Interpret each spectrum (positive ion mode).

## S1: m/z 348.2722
277.0672 : 1022
247.2211 : 617
215.0220 : 1617
205.9917 : 395
203.1185 : 402
181.0273 : 328
175.0467 : 1809
159.1530 : 383
153.0392 : 524
152.0653 : 598
136.9876 : 1680
131.0878 : 1610
130.0708 : 1504
123.0774 : 1581
115.9546 : 1656
109.0970 : 997
108.9455 : 390
105.0683 : 1665 <C8H9+>
101.0571 : 1802
97.0978 : 1160
93.0692 : 1661 <C7H9+>
88.0745 : 1788 <C4H10NO+>
85.0627 : 1461
81.0956 : 388
81.0686 : 4834 <C6H9+>
80.0563 : 615
79.0526 : 5166 <C6H7+>
71.9512 : 1636
67.0883 : 365
67.0537 : 1733 <C5H7+>
59.0452 : 643
59.0317 : 1809
55.9333 : 1689
55.0853 : 352
55.0533 : 10000 <C4H7+>
55.0159 : 1577
What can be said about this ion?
Best ion formula, uncertain: C18H38NO5+. RT = 1519 s

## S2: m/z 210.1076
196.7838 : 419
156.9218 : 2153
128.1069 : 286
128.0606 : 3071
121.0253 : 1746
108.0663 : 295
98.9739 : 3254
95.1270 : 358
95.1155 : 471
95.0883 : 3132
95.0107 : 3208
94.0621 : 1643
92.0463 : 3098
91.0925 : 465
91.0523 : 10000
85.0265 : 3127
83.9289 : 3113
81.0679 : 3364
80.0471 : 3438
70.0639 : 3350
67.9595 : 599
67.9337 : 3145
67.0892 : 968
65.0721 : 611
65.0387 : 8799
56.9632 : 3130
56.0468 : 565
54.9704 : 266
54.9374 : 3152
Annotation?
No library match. Formula: undetermined. Small ions: 70.0639 C4H8N+, 65.0387 C5H5+. Possible markers: 70.0639 (proline immonium). RT = 1236 s

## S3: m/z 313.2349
231.8510 : 1227
195.1368 : 2072 <C12H19O2+>
187.0712 : 972
149.9559 : 2004
139.0035 : 1964
121.0993 : 2028 <C9H13+>
119.0837 : 3936 <C9H11+>
110.1035 : 2046
109.0983 : 3772
107.0452 : 876
105.0728 : 1986
97.0641 : 2114 <C6H9O+>
95.0840 : 3840 <C7H11+>
94.0742 : 2817
93.0675 : 3726
91.0534 : 2031 <C7H7+>
85.0274 : 2058 <C4H5O2+>
83.0481 : 3284 <C5H7O+>
82.0701 : 1219
81.0696 : 2098 <C6H9+>
81.0324 : 2029 <C5H5O+>
80.0558 : 2089
79.0523 : 1859
77.0366 : 1721
71.0851 : 1965 <C5H11+>
70.0189 : 858
69.0680 : 1948
68.9983 : 2041
67.0539 : 10000 <C5H7+>
61.0381 : 1997
60.0450 : 2024
57.0675 : 1976
57.0323 : 2488 <C3H5O+>
56.0582 : 2174
55.0540 : 8120 <C4H7+>
55.0172 : 4075 <C3H3O+>
Best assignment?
Ion C18H33O4+, likely [M+H]+ of C18H32O4; structure open. RT = 1585 s

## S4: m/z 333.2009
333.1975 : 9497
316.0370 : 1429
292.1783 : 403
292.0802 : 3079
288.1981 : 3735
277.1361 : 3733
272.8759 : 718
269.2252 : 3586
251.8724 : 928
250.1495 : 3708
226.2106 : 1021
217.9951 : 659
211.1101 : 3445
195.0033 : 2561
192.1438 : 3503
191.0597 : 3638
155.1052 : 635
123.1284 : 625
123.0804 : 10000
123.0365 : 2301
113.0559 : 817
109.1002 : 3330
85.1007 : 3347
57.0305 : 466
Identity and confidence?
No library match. Formula: undetermined. Small ions: 123.0804 C8H11O+, 109.1002 C8H13+, 85.1007 C6H13+. RT = 1652 s

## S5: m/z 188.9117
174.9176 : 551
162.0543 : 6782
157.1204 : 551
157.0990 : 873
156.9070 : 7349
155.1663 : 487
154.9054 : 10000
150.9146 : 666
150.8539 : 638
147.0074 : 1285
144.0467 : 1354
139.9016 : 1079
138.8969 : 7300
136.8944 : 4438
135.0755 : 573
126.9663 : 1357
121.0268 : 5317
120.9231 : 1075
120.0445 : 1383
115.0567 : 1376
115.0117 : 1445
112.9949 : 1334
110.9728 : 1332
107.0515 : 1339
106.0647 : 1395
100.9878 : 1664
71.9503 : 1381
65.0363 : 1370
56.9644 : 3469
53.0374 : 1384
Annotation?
Likely inorganic or metal-containing ion. RT = 837 s

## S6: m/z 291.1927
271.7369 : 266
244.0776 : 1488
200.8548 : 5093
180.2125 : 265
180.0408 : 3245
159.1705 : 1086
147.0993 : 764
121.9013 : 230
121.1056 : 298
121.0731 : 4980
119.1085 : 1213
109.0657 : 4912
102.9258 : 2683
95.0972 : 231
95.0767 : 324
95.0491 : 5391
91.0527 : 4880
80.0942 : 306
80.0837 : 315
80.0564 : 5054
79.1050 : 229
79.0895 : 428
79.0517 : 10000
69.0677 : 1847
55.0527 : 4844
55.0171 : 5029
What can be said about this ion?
Best ion formula, uncertain: C18H27O3+. Much of the strong signal is not assigned to this ion. RT = 1719 s

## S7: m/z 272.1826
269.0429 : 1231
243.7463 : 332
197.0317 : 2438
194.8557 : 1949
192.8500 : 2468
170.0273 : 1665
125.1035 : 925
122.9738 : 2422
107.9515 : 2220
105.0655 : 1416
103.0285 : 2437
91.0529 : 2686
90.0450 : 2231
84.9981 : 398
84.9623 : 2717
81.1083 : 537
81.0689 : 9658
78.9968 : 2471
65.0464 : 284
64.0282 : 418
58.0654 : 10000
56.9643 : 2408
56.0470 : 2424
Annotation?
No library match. Candidate ion formulas, none certain: C14H26NO4+ (31% of fragment height). Small ions: 58.0654 C3H8N+. RT = 1184 s

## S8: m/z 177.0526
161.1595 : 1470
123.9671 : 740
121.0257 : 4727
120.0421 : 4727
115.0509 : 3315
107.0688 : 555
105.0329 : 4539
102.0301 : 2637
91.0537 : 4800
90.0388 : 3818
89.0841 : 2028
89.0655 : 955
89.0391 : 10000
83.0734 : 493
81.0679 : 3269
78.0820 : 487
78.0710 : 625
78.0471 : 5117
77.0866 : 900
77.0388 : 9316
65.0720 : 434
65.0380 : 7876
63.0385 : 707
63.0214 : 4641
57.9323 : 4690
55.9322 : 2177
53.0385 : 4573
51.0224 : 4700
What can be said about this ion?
Ion C10H9O3+, likely [M+H]+ of C10H8O3; structure open. RT = 1190 s

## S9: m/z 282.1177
239.1619 : 2795
237.8629 : 2617
231.1207 : 2737
207.8279 : 3450
202.9984 : 3611
181.0935 : 3391 <C7H11N5O+•>
163.9765 : 744
157.9168 : 3660
150.0772 : 8589
137.0579 : 3865 <C8H9O2+>
136.0585 : 10000 <C4H10NO4+>
130.0632 : 3096 <C9H8N+>
126.0200 : 3306
123.0784 : 3774
123.0435 : 3557 <C7H7O2+>
118.0681 : 1764
118.0141 : 3528
113.0052 : 6494
111.0117 : 920
84.9550 : 2542
84.0454 : 3564
81.0700 : 3564 <C6H9+>
71.9527 : 3804
68.0574 : 3523
57.0691 : 2571 <C4H9+>
What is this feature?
Best ion formula, uncertain: C11H16N5O4+. RT = 179 s

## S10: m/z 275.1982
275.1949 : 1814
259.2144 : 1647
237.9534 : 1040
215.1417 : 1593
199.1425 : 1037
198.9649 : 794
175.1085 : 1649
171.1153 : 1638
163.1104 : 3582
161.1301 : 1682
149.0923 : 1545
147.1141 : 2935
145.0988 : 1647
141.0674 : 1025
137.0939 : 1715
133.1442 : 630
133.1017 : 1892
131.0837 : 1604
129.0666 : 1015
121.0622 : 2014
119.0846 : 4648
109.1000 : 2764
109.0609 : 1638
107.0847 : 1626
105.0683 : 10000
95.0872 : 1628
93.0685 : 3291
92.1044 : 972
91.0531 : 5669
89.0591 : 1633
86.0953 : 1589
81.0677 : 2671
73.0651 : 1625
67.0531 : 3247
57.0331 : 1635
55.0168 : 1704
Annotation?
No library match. Formula: undetermined. Small ions: 171.1153 C13H15+, 133.1442 C5H17N4+, 131.0837 C10H11+, 119.0846 C9H11+, 109.1000 C8H13+, 107.0847 C8H11+, 105.0683 C8H9+, 93.0685 C7H9+, 91.0531 C7H7+, 89.0591 C4H9O2+, 86.0953 C5H12N+, 73.0651 C4H9O+, 67.0531 C5H7+, 57.0331 C3H5O+, 55.0168 C3H3O+. Possible markers: 91.0531 (benzyl or tropylium), 89.0591 (polyethylene glycol unit), 86.0953 (leucine or isoleucine immonium). RT = 1478 s

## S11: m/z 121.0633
121.0650 : 1235 <C8H9O+ (precursor)>
108.0534 : 411
107.0719 : 620
106.0663 : 578
104.0582 : 1198
103.1119 : 407
103.0964 : 292
103.0530 : 5947 <C8H7+ (H2O lost)>
97.0057 : 586
96.0467 : 565
95.0479 : 507 <C6H7O+ (C2H2 lost)>
94.0403 : 1559 <C6H6O+•>
93.0682 : 1552 <C7H9+ (CO lost)>
92.0570 : 551
91.0524 : 1013 <C7H7+ (CH2O lost)>
81.9350 : 574
80.0491 : 2197
79.0428 : 569
78.0397 : 1584
77.0751 : 423
77.0376 : 10000 <C6H5+ (C2H4O lost)>
76.0301 : 560
72.9350 : 1132
70.9410 : 552
65.0378 : 2581 <C5H5+ (C3H4O lost)>
55.0540 : 567 <C4H7+ (C4H2O lost)>
53.0378 : 1970 <C4H5+ (C4H4O lost)>
51.0225 : 1438 <C4H3+ (C4H6O lost)>
What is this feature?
The ion is C8H9O+. A better scan would help confirm this. RT = 402 s

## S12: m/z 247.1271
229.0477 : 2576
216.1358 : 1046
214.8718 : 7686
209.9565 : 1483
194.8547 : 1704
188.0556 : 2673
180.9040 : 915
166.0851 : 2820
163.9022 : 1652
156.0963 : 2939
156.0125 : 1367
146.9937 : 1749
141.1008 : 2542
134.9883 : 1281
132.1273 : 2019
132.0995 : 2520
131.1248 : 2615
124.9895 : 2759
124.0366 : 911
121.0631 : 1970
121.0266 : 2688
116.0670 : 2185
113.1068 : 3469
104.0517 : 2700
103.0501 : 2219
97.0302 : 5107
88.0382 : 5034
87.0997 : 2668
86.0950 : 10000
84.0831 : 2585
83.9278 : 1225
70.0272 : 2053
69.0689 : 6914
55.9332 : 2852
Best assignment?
Best ion formula, uncertain: C10H19N2O5+. RT = 264 s

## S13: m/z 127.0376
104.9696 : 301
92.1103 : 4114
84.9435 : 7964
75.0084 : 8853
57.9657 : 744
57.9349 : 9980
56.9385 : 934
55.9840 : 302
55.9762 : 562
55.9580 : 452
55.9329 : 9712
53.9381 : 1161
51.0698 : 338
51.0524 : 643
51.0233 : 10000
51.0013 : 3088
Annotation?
Best ion formula, uncertain: C6H7O3+. Much of the strong signal is not assigned to this ion. RT = 673 s

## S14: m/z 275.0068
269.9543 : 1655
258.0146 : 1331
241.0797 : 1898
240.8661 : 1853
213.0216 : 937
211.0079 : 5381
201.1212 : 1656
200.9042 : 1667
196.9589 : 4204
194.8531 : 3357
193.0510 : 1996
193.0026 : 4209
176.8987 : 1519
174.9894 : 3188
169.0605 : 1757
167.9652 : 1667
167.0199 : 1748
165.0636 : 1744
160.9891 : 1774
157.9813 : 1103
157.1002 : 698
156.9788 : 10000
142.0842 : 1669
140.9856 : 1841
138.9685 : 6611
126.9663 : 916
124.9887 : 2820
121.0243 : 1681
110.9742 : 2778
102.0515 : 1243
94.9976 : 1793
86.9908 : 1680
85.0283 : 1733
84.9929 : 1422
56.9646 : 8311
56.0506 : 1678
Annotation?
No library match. Formula: undetermined. Small ions: 85.0283 C4H5O2+. RT = 135 s

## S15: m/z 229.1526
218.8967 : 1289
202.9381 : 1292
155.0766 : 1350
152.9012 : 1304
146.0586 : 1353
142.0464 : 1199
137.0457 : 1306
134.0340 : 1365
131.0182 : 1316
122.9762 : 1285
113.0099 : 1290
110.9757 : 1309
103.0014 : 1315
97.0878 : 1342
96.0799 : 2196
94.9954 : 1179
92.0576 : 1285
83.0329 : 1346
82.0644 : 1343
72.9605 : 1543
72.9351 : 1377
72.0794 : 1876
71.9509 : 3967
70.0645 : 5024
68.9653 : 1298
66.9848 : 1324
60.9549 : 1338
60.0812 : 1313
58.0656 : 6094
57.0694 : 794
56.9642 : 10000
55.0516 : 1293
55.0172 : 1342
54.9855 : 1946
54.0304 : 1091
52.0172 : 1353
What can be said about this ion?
Best ion formula, uncertain: C11H21N2O3+. This spectrum alone may not be enough to confirm it. Much of the strong signal is not assigned to this ion. RT = 133 s

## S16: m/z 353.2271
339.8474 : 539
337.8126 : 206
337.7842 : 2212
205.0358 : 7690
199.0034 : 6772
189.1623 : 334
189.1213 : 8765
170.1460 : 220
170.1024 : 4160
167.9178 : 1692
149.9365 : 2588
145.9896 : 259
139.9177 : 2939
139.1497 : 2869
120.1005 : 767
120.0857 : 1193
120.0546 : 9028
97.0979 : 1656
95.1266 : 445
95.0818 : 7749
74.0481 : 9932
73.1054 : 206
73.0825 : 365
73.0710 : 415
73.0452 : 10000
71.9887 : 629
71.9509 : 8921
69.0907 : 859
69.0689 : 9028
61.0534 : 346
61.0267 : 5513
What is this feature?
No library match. Formula: undetermined. Small ions: 120.1005 C5H14NO2+, 69.0689 C5H9+. RT = 1517 s

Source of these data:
Species: Brachypodium distachyon
Acquired on: 6520 Quadrupole Time-of-Flight LC/MS
Strain: Bd21 and SBW25
Material: plant growth solution
Project: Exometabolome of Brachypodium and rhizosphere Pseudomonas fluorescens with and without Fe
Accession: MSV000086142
